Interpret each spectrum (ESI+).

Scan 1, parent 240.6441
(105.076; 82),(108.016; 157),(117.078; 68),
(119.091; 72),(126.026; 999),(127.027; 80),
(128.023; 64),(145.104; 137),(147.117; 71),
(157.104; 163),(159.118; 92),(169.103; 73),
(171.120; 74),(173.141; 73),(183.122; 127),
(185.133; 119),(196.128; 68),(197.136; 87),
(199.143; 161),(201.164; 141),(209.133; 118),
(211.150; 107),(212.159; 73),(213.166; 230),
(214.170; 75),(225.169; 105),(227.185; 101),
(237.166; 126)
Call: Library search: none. No formula scored well. Eluted at 238 s.

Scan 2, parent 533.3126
(109.103; 35),(145.107; 89),(147.122; 32),
(157.106; 34),(159.122; 45),(161.134; 58) "C9H21S+",
(171.121; 40) "C10H19S+",(173.140; 36),(185.137; 34),
(199.149; 54) "C15H19+",(201.166; 40),(213.167; 74) "C13H25S+",
(215.182; 53) "C13H27S+",(227.181; 70),(241.199; 91) "C15H29S+",
(253.195; 141) "C19H25+",(254.200; 34),(255.212; 77),
(281.232; 59) "C18H33S+",(291.235; 35),(381.315; 167) "C24H45OS+",
(382.316; 39),(397.298; 38),(399.327; 999) "C24H47O2S+",
(400.328; 259),(401.328; 46) "C23H45O5+",(417.335; 152) "C24H49O3S+",
(418.339; 42)
Call: Tentatively CC(CCCC(CO)CO)C1CCC2C3C(O)CC4CC(OS(=O)(=O)O)CCC4(C)C3CC(O)C12C or a related isomer (C27H48O8S, [M+H]+). Likely class: Steroids and steroid derivatives. Eluted at 276 s.
Ranked candidates for C27H48O8S [M+H]+: 5b-Cyprinol sulfate, CC(CCCC(CO)COS(=O)(=O)O)C1CCC2C3C(O)CC4CC(O)CCC4(C)C3CC(O)C12C 25%; CC(CCCC(CO)CO)C1CCC2C3C(O)CC4CC(OS(=O)(=O)O)CCC4(C)C3CC(O)C12C 9%; CC(CO)C(CCC(C)C1CCC2C3C(O)CC4CC(O)CCC4(C)C3CC(O)C12C)OS(=O)(=O)O (in silico) 3%; other 63%

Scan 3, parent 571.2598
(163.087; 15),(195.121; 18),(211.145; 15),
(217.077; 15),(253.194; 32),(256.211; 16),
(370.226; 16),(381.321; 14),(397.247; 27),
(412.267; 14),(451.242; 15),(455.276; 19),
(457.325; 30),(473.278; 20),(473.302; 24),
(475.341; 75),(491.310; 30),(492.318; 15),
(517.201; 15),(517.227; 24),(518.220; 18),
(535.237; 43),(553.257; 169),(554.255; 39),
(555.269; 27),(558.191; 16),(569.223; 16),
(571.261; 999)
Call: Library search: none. No formula scored well. Mass differences fit 2 H2O to 535.237, 3 H2O to 517.227. Eluted at 289 s.

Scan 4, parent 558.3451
(126.027; 123),(145.104; 123) "C8H17S+",(159.121; 149) "C9H19S+",
(171.121; 93) "C10H19S+",(173.137; 79) "C10H21S+",(187.150; 62) "C11H23S+",
(199.152; 109) "C12H23S+",(201.163; 74) "C15H21+",(213.167; 162) "C13H25S+",
(227.179; 163) "C17H23+",(241.198; 143) "C15H29S+",(250.111; 182) "C10H20NO4S+",
(253.194; 150) "C19H25+",(255.213; 127),(269.193; 64) "C16H29OS+",
(281.228; 75),(379.300; 407),(380.303; 141),
(439.316; 87),(440.320; 57) "C25H46NO3S+",(457.328; 255) "C29H45O4+",
(458.334; 152) "C25H48NO4S+",(475.336; 459),(476.344; 250) "C25H50NO5S+ (C4H2O2 lost)",
(477.346; 62),(504.312; 999) "C29H46NO4S+ (3 H2O lost)",(505.319; 306) "C26H49O7S+ (C3H3N lost)",
(506.319; 101)
Call: Tentatively CC(CCCC(C)C1CCC2C3C(O)CC4CC(O)CCC4(C)C3CC(O)C12C)C(=O)NCCS(=O)(=O)O or a related isomer (C29H51NO7S, [M+H]+). Likely class: Steroids and steroid derivatives. Eluted at 295 s.
Ranked candidates for C29H51NO7S [M+H]+: CC(CCCC(C)C1CCC2C3C(O)CC4CC(O)CCC4(C)C3CC(O)C12C)C(=O)NCCS(=O)(=O)O 39%; other 61%

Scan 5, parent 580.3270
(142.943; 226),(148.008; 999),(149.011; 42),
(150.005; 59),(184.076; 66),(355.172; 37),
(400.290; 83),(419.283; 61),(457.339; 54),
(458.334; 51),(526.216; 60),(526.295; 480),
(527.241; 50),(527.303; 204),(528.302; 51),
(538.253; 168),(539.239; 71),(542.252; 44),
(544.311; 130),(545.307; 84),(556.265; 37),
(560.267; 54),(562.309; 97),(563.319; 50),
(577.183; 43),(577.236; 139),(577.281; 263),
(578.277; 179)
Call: Ion C29H51NNaO7S+, likely [M+Na]+ of C29H51NO7S; structure open. Much of the strong signal is not assigned to this ion. Eluted at 296 s.

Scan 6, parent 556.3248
(126.026; 214),(145.105; 136) "C8H17S+",(159.117; 128) "C12H15+",
(161.138; 98),(187.152; 93) "C11H23S+",(201.168; 246) "C12H25S+",
(215.182; 113) "C13H27S+",(227.182; 97) "C14H27S+",(236.062; 268),
(255.210; 139) "C19H27+",(264.096; 107),(321.261; 218),
(340.151; 110),(349.286; 84) "C26H37+",(350.294; 109),
(395.294; 80),(439.313; 103),(457.331; 334),
(458.343; 133),(475.337; 999) "C29H47O5+ (H3NO2S lost)",(476.294; 101),
(476.341; 402),(477.356; 99) "C29H49O5+ (HNO2S lost)",(502.298; 261) "C29H44NO4S+ (3 H2O lost)",
(503.303; 127),(504.285; 83),(504.314; 119),
(554.244; 420)
Call: Ion C29H50NO7S+, likely [M+H]+ of C29H49NO7S; structure open. Likely class: Steroids and steroid derivatives. This scan alone may not settle the call. Eluted at 303 s.
Ranked candidates for C29H49NO7S [M+H]+: CC(C(=O)CCC(C)C1CCC2C3C(O)CC4CC(O)CCC4(C)C3CCC12C)C(=O)NCCS(=O)(=O)O (in silico) 20%; other 80%

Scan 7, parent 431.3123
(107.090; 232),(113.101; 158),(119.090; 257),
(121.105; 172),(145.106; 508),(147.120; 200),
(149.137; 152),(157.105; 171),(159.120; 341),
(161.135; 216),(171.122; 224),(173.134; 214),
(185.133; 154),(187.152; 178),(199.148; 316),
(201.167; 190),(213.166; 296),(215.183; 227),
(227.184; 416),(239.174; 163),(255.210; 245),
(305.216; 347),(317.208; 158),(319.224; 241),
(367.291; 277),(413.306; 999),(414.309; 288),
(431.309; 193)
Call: The ion is C27H43O4+. This scan alone may not settle the call. Much of the strong signal is not assigned to this ion. Eluted at 312 s.

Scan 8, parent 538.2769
(148.008; 999),(149.010; 78),(157.104; 63) "C9H17S+",
(162.013; 74),(184.077; 153),(225.159; 61),
(227.170; 79),(337.242; 79) "C17H37O4S+",(359.239; 97),
(377.246; 142),(395.254; 348),(396.256; 113),
(401.323; 59) "C23H45O5+",(413.265; 430) "C24H38NaO4+",(414.260; 97),
(439.324; 107),(441.339; 79),(457.329; 63),
(475.338; 60),(484.245; 408),(485.249; 120),
(502.255; 352),(503.227; 116),(504.210; 69),
(520.212; 116),(520.274; 180) "C26H43NNaO6S+ (H2O lost)",(521.264; 130),
(536.223; 70)
Call: Ion formula probably C26H45NNaO7S+. Likely class: Steroids and steroid derivatives. Eluted at 312 s.

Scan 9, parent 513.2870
(105.076; 329),(109.108; 202),(126.026; 335),
(131.092; 264),(133.107; 208),(145.107; 365),
(149.136; 196),(157.106; 414),(159.121; 366) "C9H19S+",
(161.137; 211) "C9H21S+",(185.137; 206),(197.136; 182) "C12H21S+",
(199.149; 283) "C15H19+",(201.167; 315) "C12H25S+",(208.066; 437),
(209.132; 442) "C16H17+",(211.152; 302) "C13H23S+",(213.167; 315) "C13H25S+",
(223.155; 193) "C10H23O5+",(225.164; 298) "C17H21+",(227.146; 449) "C13H23OS+",
(227.183; 205) "C14H27S+",(241.196; 264),(319.241; 368) "C24H31+",
(337.251; 826) "C24H33O+",(379.299; 713) "C24H43OS+",(397.311; 999) "C24H45O2S+",
(462.266; 915)
Call: The ion is C27H45O7S+. This scan alone may not settle the call. Eluted at 315 s.

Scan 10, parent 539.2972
(106.086; 49),(145.100; 39),(148.008; 414),
(150.004; 39),(223.157; 58),(253.198; 48),
(359.228; 59),(377.279; 70),(395.256; 79),
(396.257; 53),(413.262; 157),(423.318; 83),
(439.315; 56),(441.332; 729) "C27H46NaO3+ (H2O4S lost)",(442.337; 158),
(457.323; 90),(459.343; 999) "C27H48NaO4+ (SO3 lost)",(460.348; 265),
(461.329; 43),(484.245; 156),(485.255; 68),
(502.253; 77),(502.286; 58),(503.265; 40),
(504.312; 41),(520.242; 75),(520.276; 80),
(521.270; 38)
Call: Ion C27H48NaO7S+, likely [M+Na]+ of C27H48O7S; structure open. Likely class: Steroids and steroid derivatives. Eluted at 316 s.

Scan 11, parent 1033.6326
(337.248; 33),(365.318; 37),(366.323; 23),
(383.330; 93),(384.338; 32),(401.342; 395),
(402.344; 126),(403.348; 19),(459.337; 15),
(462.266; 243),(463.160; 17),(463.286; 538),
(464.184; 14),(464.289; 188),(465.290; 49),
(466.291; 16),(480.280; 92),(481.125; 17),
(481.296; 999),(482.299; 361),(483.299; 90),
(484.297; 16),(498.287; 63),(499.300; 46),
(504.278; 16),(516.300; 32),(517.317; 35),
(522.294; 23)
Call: Ion formula probably C54H97O14S2+. Likely class: Steroids and steroid derivatives. Eluted at 321 s.

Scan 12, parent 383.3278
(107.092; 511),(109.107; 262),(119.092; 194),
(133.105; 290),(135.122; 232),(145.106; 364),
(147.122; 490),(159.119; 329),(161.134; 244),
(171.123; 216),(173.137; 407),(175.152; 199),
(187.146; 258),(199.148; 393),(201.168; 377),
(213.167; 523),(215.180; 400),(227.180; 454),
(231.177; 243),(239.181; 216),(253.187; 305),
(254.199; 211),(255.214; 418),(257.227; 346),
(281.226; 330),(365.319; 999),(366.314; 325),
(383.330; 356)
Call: The ion is C27H43O+. Much of the strong signal is not assigned to this ion. Eluted at 322 s.

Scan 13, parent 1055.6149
(184.077; 77),(383.336; 46) "C24H47OS+",(413.263; 36),
(423.323; 36),(436.358; 39),(441.242; 54),
(441.335; 999),(442.285; 67),(442.338; 240),
(459.242; 35),(459.344; 830),(460.292; 43),
(460.344; 260),(461.328; 36),(481.297; 62),
(482.353; 33),(506.320; 82),(520.269; 79),
(521.265; 45),(522.302; 36),(538.249; 191),
(538.282; 266),(539.299; 355),(540.301; 142),
(541.309; 55),(542.309; 62),(544.267; 33),
(975.645; 46)
Call: Ion C54H96NaO14S2+, likely [2M+Na]+ of C27H48O7S; structure open. Likely class: Steroids and steroid derivatives. Another ion of the same compound would help confirm this. Eluted at 327 s.

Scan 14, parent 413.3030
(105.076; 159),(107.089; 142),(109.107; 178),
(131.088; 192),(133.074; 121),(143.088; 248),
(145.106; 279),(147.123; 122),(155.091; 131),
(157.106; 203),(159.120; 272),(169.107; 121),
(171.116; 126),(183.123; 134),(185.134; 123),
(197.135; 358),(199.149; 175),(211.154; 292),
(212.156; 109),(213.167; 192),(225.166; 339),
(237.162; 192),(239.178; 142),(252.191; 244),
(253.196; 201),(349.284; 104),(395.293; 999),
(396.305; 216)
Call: The ion is C27H41O3+. This scan alone may not settle the call. Much of the strong signal is not assigned to this ion. Eluted at 339 s.

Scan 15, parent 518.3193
(104.112; 335),(126.027; 76),(146.987; 261),
(148.007; 47),(159.120; 55),(184.076; 88) "C12H10NO+",
(185.103; 41),(185.136; 49),(199.149; 66) "C15H19+",
(208.065; 137),(209.135; 46),(213.169; 78),
(227.143; 136) "C16H19O+",(227.179; 42) "C17H23+",(241.196; 45) "C18H25+",
(313.274; 330) "C19H37O3+",(314.279; 49),(319.244; 134),
(337.251; 197),(338.258; 47),(415.219; 52) "C19H37NaO6P+",
(459.247; 999) "C21H41NaO7P+ (C3H9N lost)",(460.249; 202),(461.258; 41),
(462.264; 271),(463.274; 113),(464.276; 47),
(518.319; 91) "precursor"
Call: Likely the lipid LPC 16:0 (C24H50NO7P, [M+Na]+). This scan alone may not settle the call. Eluted at 354 s.

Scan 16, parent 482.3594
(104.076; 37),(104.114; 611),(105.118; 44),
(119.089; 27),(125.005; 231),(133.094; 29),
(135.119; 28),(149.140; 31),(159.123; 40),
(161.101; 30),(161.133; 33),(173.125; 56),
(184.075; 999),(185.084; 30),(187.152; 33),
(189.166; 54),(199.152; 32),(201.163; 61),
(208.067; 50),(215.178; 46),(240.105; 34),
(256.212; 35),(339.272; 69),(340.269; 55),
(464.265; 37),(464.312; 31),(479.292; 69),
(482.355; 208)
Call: The ion is C24H53NO6P+. This scan alone may not settle the call. Eluted at 363 s.

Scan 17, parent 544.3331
(104.106; 165) "C5H14NO+",(105.115; 40),(111.115; 48),
(135.123; 58),(142.926; 58),(142.947; 45),
(146.987; 118),(148.012; 100) "C2H8NNaO3P+",(183.045; 46) "C12H7O2+",
(184.005; 42),(184.078; 86),(216.156; 48),
(237.123; 46),(313.265; 45),(339.231; 59),
(339.298; 180),(367.279; 999) "C20H40NaO4+",(368.279; 236),
(369.274; 55),(370.291; 46) "C19H41NNaO4+",(441.226; 45),
(485.263; 568) "C23H43NaO7P+ (C3H9N lost)",(486.159; 46),(486.258; 59) "C22H42NNaO7P+ (C4H10 lost)",
(526.231; 45)
Call: Ion C26H52NNaO7P+, likely [M+Na]+ of C26H52NO7P; structure open. Likely class: Glycerophospholipids. This scan alone may not settle the call. Eluted at 365 s.

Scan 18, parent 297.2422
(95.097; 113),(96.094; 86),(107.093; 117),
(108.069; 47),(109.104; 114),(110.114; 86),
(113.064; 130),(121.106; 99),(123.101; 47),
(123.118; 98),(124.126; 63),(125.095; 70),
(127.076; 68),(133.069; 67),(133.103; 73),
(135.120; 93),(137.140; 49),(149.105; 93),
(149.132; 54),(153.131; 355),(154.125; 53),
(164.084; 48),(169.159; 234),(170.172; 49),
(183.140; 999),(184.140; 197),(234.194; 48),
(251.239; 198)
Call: Ion formula probably C18H33O3+. Much of the strong signal is not assigned to this ion. Eluted at 387 s.

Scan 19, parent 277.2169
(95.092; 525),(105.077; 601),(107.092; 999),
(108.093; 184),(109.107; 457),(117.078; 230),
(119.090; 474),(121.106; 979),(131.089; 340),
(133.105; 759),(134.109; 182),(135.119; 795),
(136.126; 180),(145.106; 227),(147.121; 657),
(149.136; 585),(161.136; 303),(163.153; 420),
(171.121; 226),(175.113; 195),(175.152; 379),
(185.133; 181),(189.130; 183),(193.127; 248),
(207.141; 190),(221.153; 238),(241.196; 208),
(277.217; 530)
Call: Ion formula probably C18H29O2+. Much of the strong signal is not assigned to this ion. Eluted at 398 s.

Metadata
Source given for the study: animalia
Acquired on: maXis
Preparation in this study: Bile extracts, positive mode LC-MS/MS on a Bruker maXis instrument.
Material: bile
Method: positive mode LC-MS/MS, maXis
Project: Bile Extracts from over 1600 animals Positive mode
